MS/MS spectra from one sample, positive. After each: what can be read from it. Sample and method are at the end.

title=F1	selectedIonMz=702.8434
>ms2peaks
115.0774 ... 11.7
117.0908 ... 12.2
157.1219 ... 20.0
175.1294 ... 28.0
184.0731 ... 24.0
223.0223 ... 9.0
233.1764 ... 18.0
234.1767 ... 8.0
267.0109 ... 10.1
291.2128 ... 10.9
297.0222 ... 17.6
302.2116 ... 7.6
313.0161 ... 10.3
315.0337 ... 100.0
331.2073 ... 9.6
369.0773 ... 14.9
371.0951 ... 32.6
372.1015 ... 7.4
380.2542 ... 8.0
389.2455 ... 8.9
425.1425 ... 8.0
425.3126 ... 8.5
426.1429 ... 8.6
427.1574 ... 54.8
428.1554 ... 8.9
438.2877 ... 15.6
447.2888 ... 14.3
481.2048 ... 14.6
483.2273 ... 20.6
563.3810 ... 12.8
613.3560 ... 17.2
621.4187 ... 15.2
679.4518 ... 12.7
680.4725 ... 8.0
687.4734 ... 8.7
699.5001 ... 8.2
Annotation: By mass alone: 157.1219 C9H17O2+, 117.0908 C6H13O2+. No formula scored well. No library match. Observed at 586 s.

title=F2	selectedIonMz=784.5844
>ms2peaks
86.0939 ... 5.0
89.0623 ... 5.0
146.9818 ... 11.5
175.1320 ... 8.9 <C9H19O3+>
184.0724 ... 100.0 <C5H15NO4P+>
185.0771 ... 6.3
286.8557 ... 4.9
309.2843 ... 4.8
331.2258 ... 4.8 <C21H31O3+>
351.2229 ... 7.3
371.7398 ... 7.8
390.2560 ... 7.4
409.2629 ... 10.2
438.7801 ... 8.1
467.8062 ... 6.4
496.3209 ... 6.8
505.3314 ... 8.4
525.6714 ... 4.9
554.3641 ... 7.3
576.5085 ... 5.8 <C33H71NO4P+>
597.4874 ... 8.8
598.4849 ... 6.5
612.9259 ... 5.4
621.4372 ... 5.2
661.4439 ... 5.0
679.4635 ... 9.1
721.4845 ... 5.7
722.4745 ... 10.2
723.4855 ... 6.5
737.4859 ... 7.5
780.5709 ... 5.4
781.5541 ... 17.1
781.6187 ... 6.4
782.1689 ... 6.6
782.5380 ... 7.6
782.6208 ... 7.6
Annotation: Likely formula C44H82NO8P ([M+H]+, ion C44H83NO8P+). Likely class: Glycerophospholipids. Estimated probability 0.83. Observed at 639 s.

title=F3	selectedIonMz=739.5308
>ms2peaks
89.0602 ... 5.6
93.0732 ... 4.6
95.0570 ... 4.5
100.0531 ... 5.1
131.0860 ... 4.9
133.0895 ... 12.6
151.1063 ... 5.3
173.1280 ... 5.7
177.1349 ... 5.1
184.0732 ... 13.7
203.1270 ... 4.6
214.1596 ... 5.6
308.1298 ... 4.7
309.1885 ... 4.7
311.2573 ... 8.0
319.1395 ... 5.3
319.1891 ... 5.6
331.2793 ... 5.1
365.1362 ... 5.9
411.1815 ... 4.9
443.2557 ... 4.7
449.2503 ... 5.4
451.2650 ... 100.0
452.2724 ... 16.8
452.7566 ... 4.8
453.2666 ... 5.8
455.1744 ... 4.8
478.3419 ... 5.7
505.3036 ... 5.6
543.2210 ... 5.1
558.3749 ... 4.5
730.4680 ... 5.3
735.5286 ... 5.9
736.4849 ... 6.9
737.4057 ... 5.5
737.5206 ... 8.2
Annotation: By mass alone: 173.1280 C8H17N2O2+, 89.0602 C4H9O2+. No formula scored well. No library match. Observed at 493 s.

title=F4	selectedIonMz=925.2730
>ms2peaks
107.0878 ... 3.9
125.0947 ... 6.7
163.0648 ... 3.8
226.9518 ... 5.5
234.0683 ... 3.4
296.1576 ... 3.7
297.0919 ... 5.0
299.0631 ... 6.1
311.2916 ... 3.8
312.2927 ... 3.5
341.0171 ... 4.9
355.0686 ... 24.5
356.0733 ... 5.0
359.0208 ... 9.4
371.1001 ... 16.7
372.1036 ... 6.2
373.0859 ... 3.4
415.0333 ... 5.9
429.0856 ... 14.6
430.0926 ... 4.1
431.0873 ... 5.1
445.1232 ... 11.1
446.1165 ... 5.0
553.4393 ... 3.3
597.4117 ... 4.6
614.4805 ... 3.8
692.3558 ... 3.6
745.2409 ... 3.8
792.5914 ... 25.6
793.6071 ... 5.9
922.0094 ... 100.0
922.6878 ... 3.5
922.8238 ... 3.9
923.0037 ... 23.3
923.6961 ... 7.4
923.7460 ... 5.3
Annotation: Reads as siloxane background ion. This scan alone may not settle the call. Estimated probability 0.93. Observed at 728 s.

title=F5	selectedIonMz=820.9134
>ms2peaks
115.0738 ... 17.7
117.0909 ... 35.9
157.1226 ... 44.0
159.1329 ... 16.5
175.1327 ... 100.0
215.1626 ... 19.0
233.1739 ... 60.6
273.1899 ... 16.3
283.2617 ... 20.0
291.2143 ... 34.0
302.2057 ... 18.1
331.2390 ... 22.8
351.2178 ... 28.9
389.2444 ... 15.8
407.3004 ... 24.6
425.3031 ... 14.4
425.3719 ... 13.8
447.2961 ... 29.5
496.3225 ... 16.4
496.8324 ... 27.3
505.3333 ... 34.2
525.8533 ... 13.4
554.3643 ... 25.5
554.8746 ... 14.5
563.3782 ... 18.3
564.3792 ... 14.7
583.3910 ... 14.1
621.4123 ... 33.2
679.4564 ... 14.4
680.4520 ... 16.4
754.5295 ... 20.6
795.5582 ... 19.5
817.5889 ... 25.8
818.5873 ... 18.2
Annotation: By mass alone: 157.1226 C9H17O2+, 117.0909 C6H13O2+. No formula scored well. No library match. Observed at 692 s.

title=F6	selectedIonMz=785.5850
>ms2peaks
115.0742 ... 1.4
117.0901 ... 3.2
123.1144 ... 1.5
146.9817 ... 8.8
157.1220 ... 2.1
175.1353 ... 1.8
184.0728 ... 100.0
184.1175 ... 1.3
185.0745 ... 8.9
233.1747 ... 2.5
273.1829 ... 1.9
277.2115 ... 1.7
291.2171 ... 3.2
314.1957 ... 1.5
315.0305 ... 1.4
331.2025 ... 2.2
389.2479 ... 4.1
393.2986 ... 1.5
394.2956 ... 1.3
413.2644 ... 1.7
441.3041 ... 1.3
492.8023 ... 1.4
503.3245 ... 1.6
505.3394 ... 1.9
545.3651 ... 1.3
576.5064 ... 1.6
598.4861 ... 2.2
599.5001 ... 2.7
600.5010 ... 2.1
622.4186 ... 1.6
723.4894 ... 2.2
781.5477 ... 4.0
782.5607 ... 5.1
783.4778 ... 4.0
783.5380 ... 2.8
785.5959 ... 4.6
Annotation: A weak lead: PC 36:3, C44H82NO8P, [M+H]+. What was isolated is the M+1 isotope of that ion. Estimated probability 0.51. Observed at 582 s.

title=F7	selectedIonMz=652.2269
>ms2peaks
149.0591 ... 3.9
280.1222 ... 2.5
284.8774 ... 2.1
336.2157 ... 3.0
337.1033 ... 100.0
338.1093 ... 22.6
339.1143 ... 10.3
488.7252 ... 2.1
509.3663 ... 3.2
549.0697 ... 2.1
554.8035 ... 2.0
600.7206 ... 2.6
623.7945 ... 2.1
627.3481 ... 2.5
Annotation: Formula candidates: C31H39N3NaO9S+ 0.11; C36H34N3O9+ 0.11. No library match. Observed at 129 s.

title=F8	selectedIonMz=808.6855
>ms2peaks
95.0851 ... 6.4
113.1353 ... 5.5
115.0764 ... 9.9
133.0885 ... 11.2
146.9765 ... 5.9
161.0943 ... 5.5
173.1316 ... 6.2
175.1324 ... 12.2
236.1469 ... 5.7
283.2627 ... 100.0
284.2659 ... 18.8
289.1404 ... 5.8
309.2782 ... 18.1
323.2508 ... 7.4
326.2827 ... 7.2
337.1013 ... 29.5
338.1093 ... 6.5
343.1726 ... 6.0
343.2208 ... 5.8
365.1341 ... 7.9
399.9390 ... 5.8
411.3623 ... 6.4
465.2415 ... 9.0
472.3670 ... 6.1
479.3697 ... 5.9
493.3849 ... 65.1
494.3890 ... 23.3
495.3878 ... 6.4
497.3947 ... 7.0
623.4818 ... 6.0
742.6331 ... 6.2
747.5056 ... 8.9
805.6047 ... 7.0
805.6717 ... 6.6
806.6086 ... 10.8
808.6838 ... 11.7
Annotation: Ion formula probably C45H94NO10+. Another ion of the same compound would help confirm this. Observed at 681 s.

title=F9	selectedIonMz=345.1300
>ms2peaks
93.0673 ... 8.4
95.0458 ... 6.0 <C4H8NaO+>
105.0333 ... 100.0 <C7H5O+>
105.0699 ... 8.4 <C8H9+>
106.0389 ... 18.6
117.0619 ... 7.2
121.0860 ... 7.5 <C5H13O3+>
123.0648 ... 8.4 <C4H11O4+>
133.1002 ... 10.0 <C10H13+>
135.0445 ... 7.6 <C8H7O2+>
149.0586 ... 9.4 <C9H9O2+>
149.0981 ... 14.2
150.0408 ... 6.1
160.1218 ... 6.5
163.0722 ... 20.2 <C8H12NaO2+>
175.0781 ... 7.6
179.0324 ... 6.0 <C9H7O4+>
179.0654 ... 14.8
181.0818 ... 7.9
197.0069 ... 11.4 <C8H5O6+>
199.0627 ... 6.5
205.1639 ... 9.3
210.8831 ... 8.4
215.0605 ... 6.6
219.1384 ... 6.8 <C14H19O2+>
231.1137 ... 6.6
237.0795 ... 9.0
239.0511 ... 6.3 <C9H12NaO6+>
247.0892 ... 11.2
257.0699 ... 8.8
261.1009 ... 6.3
291.1320 ... 8.8
291.9504 ... 6.2
298.1183 ... 6.3
305.1525 ... 13.8
345.1289 ... 25.1 <precursor>
Annotation: Ion formula probably C17H22NaO6+. Estimated probability 0.65. Observed at 320 s.

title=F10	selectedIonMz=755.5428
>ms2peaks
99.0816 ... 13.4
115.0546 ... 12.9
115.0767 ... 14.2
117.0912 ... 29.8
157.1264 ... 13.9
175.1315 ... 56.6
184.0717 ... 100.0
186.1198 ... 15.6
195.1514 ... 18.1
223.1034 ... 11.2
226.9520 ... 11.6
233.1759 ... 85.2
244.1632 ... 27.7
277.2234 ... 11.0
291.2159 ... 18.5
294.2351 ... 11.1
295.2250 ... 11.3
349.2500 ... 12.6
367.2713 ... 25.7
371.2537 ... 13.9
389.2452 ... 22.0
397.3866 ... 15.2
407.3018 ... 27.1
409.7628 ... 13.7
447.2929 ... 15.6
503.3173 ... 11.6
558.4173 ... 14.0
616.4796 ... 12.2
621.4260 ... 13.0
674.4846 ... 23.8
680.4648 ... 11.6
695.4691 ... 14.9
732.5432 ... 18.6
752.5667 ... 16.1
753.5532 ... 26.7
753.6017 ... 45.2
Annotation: By mass alone: 117.0912 C6H13O2+, 115.0546 C9H7+. No formula scored well. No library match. Observed at 787 s.

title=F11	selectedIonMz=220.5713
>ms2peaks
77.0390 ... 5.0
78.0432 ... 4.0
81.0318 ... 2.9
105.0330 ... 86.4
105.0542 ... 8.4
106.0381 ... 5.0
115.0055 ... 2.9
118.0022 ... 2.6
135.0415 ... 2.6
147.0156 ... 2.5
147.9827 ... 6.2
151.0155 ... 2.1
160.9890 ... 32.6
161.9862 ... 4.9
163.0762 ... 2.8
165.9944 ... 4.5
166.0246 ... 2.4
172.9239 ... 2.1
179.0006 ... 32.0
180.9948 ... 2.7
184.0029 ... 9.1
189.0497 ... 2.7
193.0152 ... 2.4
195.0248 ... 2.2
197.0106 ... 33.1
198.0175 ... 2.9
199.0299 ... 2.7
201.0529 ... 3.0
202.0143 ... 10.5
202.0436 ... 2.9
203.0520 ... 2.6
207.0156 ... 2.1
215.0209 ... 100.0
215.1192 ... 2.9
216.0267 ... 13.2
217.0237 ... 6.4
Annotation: No formula scored well. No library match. Observed at 428 s.

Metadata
Source: Homo sapiens
Acquired on: maXis
Study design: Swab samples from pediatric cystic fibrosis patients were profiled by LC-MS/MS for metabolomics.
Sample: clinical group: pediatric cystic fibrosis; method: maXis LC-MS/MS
Project: Pediatric CF samples
